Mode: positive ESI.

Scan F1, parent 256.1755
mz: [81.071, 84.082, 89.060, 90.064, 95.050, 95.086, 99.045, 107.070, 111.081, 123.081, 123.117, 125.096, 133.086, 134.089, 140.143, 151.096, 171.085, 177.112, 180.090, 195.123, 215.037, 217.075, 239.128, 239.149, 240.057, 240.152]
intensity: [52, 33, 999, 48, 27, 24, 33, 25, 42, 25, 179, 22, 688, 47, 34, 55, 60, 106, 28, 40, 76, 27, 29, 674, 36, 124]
label: ["C6H9+", null, "C4H9O2+", null, null, null, null, null, "C7H11O+", null, "C9H15+", null, "C6H13O3+", null, null, "C6H15O4+", null, "C8H17O4+ (loss of C2H9NO2)", null, null, null, null, null, "C10H23O6+ (loss of NH3)", null, null]
Result: Likely pentaethylene glycol, OCCOCCOCCOCCOCCO (C10H22O6, [M+NH4]+). Likely class: Organooxygen compounds. Estimated probability 0.79. Retention time: 1.0 min.
Ranked candidates for C10H22O6 [M+NH4]+: pentaethylene glycol, OCCOCCOCCOCCOCCO 0.79; not listed 0.21

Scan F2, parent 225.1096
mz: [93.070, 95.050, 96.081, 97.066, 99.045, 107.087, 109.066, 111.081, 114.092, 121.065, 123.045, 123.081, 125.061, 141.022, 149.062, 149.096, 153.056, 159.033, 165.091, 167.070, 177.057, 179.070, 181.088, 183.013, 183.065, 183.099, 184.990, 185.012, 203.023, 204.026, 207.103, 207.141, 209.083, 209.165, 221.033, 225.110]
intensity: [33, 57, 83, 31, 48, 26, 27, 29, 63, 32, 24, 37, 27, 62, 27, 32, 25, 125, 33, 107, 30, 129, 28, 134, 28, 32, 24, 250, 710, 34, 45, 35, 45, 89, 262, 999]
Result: Ion C10H18NaO4+, likely [M+Na]+ of C10H18O4; structure open. Much of the strong signal is not assigned to this ion. Retention time: 0.9 min.

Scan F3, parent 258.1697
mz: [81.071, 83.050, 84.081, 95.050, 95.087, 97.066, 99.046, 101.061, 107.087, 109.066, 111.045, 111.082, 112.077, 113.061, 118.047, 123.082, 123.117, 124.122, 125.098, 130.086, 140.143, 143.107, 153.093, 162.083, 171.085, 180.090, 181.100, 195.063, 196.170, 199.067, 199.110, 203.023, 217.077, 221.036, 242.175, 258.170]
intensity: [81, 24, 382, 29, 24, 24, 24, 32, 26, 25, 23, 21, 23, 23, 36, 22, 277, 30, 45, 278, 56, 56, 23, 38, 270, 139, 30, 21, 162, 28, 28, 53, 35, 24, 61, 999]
label: ["C6H9+", null, "C5H10N+", null, null, null, null, null, null, null, null, null, null, null, null, null, "C9H15+", null, null, "C6H12NO2+", "C9H18N+", "C8H15O2+", null, null, null, null, null, null, "C12H22NO+ (loss of CH2O3)", null, null, null, null, null, null, "C13H24NO4+ (precursor)"]
Result: Ion formula probably C13H24NO4+. Estimated probability 0.59. Retention time: 0.9 min.

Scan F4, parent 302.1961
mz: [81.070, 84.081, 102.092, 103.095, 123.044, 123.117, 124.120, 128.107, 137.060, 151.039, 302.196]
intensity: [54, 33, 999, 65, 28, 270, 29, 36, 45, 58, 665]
label: ["C6H9+", null, "C5H12NO+", null, null, "C9H15+", null, null, "C8H9O2+", "C8H7O3+", "C15H28NO5+ (precursor)"]
Result: Likely CC1(C)CC(OC(=O)CCC(=O)O)CC(C)(C)N1CCO (C15H27NO5, [M+H]+). Estimated probability 0.71. Retention time: 0.9 min.
Ranked candidates for C15H27NO5 [M+H]+: CC1(C)CC(OC(=O)CCC(=O)O)CC(C)(C)N1CCO 0.71; not listed 0.29

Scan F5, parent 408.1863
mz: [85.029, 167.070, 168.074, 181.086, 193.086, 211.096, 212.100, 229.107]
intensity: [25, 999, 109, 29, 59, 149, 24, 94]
label: [null, "C9H11O3+", null, null, "C11H13O3+", "C11H15O4+", null, "C11H17O5+"]
Result: [M+NH4]+ of C17H26O10; a weak lead is COc1cc(CC(O)CO)cc(OC)c1OC1OC(CO)C(O)C(O)C1O or something close to it. Estimated probability 0.53. Retention time: 0.9 min.
Ranked candidates for C17H26O10 [M+NH4]+: COc1cc(CC(O)CO)cc(OC)c1OC1OC(CO)C(O)C(O)C1O 0.53; Todatriol glucoside, COc1cc(CC(O)COC2OC(CO)C(O)C(O)C2O)cc(O)c1OC 0.10; COc1cc(CC(O)COC2OC(CO)C(O)C(O)C2O)cc(OC)c1O 0.06; not listed 0.31

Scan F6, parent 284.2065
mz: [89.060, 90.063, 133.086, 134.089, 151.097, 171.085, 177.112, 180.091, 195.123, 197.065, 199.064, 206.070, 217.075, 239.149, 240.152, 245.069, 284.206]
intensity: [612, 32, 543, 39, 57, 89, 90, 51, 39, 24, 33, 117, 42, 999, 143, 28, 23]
label: ["C4H9O2+", null, "C6H13O3+", null, "C6H15O4+", null, null, null, null, null, null, null, null, "C10H23O6+ (loss of C2H7N)", null, null, "C12H30NO6+ (precursor)"]
Result: [M+NH4]+ of C12H26O6; best candidate, uncertain: 3,6,9,12,15-Pentaoxaheptadecan-1-ol, CCOCCOCCOCCOCCOCCO. Likely class: Organooxygen compounds. Estimated probability 0.54. Retention time: 1.0 min.
Ranked candidates for C12H26O6 [M+NH4]+: 3,6,9,12,15-Pentaoxaheptadecan-1-ol, CCOCCOCCOCCOCCOCCO 0.54; not listed 0.46

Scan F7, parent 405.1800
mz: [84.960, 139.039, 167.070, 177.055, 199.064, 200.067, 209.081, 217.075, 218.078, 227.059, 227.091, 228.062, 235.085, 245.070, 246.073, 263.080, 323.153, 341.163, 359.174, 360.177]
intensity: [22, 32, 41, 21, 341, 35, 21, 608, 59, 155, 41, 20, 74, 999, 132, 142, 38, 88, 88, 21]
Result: Candidate ion formulas, none certain: C16H29N4O6S+ 0.34. Retention time: 1.0 min.

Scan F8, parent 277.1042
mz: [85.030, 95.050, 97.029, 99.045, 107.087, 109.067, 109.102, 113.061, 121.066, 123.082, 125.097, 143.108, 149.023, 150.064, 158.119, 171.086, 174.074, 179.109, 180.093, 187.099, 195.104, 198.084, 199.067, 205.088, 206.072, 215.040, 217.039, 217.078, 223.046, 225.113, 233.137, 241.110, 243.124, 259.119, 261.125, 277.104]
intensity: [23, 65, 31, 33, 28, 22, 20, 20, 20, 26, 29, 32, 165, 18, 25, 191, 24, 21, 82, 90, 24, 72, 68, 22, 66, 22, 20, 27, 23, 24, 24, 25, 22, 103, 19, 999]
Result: Ion formula probably C13H18NaO5+. This scan alone may not settle the call. Retention time: 1.0 min.

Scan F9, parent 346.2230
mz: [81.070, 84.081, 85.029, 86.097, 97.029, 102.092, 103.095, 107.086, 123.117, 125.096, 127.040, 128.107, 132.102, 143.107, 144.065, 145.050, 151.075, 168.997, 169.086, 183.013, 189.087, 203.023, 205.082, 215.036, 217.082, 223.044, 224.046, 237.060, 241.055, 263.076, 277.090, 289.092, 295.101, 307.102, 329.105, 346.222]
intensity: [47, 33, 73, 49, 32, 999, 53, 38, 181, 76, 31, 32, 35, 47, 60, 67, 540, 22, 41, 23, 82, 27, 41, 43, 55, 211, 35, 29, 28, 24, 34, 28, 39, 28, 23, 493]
label: ["C6H9+", null, "C4H5O2+", "C5H12N+", null, "C5H12NO+", null, null, "C9H15+", null, null, null, null, "C8H15O2+", "C6H10NO3+", "C6H9O4+", "C9H11O2+", null, "C9H13O3+", null, null, null, null, null, null, null, null, null, null, null, null, null, null, null, null, "C17H32NO6+ (precursor)"]
Result: Ion formula probably C17H32NO6+. This scan alone may not settle the call. Estimated probability 0.64. Retention time: 1.0 min.
Ranked candidates for C17H31NO6 [M+H]+: CC1(C)CC(OC(=O)CCC(=O)OCCO)CC(C)(C)N1CCO (in silico) 0.09; CC1(C)CC(OCCOC(=O)CCC(=O)O)CC(C)(C)N1CCO (in silico) 0.03; not listed 0.88

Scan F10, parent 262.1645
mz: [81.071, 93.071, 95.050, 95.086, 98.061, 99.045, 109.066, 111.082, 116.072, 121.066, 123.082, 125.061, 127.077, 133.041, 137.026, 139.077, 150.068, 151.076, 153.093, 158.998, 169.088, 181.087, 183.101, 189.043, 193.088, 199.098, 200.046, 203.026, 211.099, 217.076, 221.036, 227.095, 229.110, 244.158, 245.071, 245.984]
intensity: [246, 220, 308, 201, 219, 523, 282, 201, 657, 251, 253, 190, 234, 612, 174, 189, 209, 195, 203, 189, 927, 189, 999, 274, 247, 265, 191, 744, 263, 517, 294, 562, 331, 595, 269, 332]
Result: Ion formula probably C12H24NO5+. Retention time: 0.9 min.

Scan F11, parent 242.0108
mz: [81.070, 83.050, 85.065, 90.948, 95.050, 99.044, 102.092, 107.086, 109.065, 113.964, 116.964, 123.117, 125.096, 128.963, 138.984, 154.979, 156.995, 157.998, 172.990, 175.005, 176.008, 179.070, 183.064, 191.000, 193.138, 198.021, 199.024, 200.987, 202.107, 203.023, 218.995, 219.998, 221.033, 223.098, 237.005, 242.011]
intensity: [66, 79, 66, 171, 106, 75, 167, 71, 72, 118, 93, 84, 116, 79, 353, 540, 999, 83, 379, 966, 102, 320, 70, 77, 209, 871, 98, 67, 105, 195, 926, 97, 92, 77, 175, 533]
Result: Reads as iron adduct ion (FeC8H12NO4+). Estimated probability 0.91. Retention time: 0.9 min.

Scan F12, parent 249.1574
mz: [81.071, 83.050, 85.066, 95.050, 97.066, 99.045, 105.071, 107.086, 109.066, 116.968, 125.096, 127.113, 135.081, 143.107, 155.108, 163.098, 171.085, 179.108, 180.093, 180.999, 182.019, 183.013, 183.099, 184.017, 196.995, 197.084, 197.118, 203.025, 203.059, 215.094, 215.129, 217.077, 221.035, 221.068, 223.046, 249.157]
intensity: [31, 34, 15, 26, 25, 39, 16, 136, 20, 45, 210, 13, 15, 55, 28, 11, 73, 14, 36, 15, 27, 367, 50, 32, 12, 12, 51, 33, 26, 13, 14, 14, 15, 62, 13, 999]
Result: Composition C12H22N2NaO2+; not identified further. This scan alone may not settle the call. Retention time: 1.0 min.

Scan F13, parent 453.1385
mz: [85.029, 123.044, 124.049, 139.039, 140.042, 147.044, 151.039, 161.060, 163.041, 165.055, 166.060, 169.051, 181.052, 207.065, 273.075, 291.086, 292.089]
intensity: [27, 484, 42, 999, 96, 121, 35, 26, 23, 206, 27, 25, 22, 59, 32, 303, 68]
label: [null, "C7H7O2+", null, "C7H7O3+", null, "C9H7O2+", null, null, null, "C9H9O3+", null, null, null, "C11H11O4+", null, "C15H15O6+", null]
Result: [M+H]+ of C21H24O11; a weak lead is Catechin 7-O-glucopyranoside, OCC1OC(Oc2cc(O)c3c(c2)OC(c2ccc(O)c(O)c2)C(O)C3)C(O)C(O)C1O or something close to it. Likely class: Flavonoids. Estimated probability 0.50. Retention time: 1.0 min.
Ranked candidates for C21H24O11 [M+H]+: Catechin 7-O-glucopyranoside, OCC1OC(Oc2cc(O)c3c(c2)OC(c2ccc(O)c(O)c2)C(O)C3)C(O)C(O)C1O 0.50; Catechin-5-O-glucoside, OCC1OC(Oc2cc(O)cc3c2CC(O)C(c2ccc(O)c(O)c2)O3)C(O)C(O)C1O 0.17; Catechin 4'-O-glucopyranoside, OCC1OC(Oc2ccc(C3Oc4cc(O)cc(O)c4CC3O)cc2O)C(O)C(O)C1O 0.07; Catechin 3'-glucoside, OCC1OC(Oc2cc(C3Oc4cc(O)cc(O)c4CC3O)ccc2O)C(O)C(O)C1O 0.05; not listed 0.21

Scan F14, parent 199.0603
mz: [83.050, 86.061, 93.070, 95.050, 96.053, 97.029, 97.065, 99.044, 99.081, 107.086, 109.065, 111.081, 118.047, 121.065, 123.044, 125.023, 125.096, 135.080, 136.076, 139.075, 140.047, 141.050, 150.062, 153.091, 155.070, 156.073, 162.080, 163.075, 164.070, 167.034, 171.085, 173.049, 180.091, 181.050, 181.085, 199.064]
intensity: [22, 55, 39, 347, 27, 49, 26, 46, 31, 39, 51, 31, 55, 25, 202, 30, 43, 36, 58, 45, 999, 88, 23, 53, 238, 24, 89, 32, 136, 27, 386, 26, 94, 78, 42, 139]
label: [null, null, null, "C6H7O+", null, "C5H5O2+", null, "C5H7O2+", null, null, "C7H9O+ (loss of C2H2O4)", null, null, null, "C7H7O2+ (loss of C2H4O3)", null, null, null, null, null, "C7H8O3+•", null, null, null, "C8H11O3+ (loss of CO2)", null, null, null, null, null, null, null, null, "C9H9O4+ (loss of H2O)", null, null]
Result: [M+H]+ of C9H10O5; a weak lead is Syringic acid, COc1cc(C(=O)O)cc(OC)c1O or something close to it. Likely class: Benzene and substituted derivatives. Estimated probability 0.53. Retention time: 1.0 min.
Ranked candidates for C9H10O5 [M+H]+: Syringic acid, COc1cc(C(=O)O)cc(OC)c1O 0.25; 3-Hydroxy-4,5-dimethoxybenzoic acid, COc1cc(C(=O)O)cc(O)c1OC 0.16; not listed 0.59

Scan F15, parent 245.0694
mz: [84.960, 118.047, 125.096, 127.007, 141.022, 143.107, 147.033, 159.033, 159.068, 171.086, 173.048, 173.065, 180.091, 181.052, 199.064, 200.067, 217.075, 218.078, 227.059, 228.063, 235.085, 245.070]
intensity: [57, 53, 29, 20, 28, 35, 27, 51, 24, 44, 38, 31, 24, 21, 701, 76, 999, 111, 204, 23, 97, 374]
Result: Likely metal adduct ion. Estimated probability 0.85. Retention time: 1.0 min.

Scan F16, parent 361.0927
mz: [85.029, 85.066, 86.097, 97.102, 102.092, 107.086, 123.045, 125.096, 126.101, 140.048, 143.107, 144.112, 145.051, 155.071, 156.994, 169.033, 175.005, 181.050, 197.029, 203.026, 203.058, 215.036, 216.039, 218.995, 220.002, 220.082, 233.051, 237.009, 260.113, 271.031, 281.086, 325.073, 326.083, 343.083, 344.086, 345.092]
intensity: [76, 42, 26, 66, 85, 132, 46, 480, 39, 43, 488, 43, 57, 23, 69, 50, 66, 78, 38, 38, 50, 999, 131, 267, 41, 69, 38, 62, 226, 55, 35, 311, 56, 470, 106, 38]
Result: Losses from the precursor: H2O to 343.083, 2 H2O to 325.073, C6H10O4 to 215.036. Fragments with one fitting formula: 145.051 C7H5N4+, 143.107 C8H15O2+, 107.086 C8H11+, 102.092 C5H12NO+, 97.102 C7H13+, 85.029 C4H5O2+. Retention time: 0.9 min.

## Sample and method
Source given for the study: environmental samples
MS platform: Q-Exactive
Preparation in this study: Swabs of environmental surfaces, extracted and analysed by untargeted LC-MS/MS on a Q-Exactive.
Material: environmental swab
Setting: human habitat
Data set: MS Human Habitat Group 2
Repository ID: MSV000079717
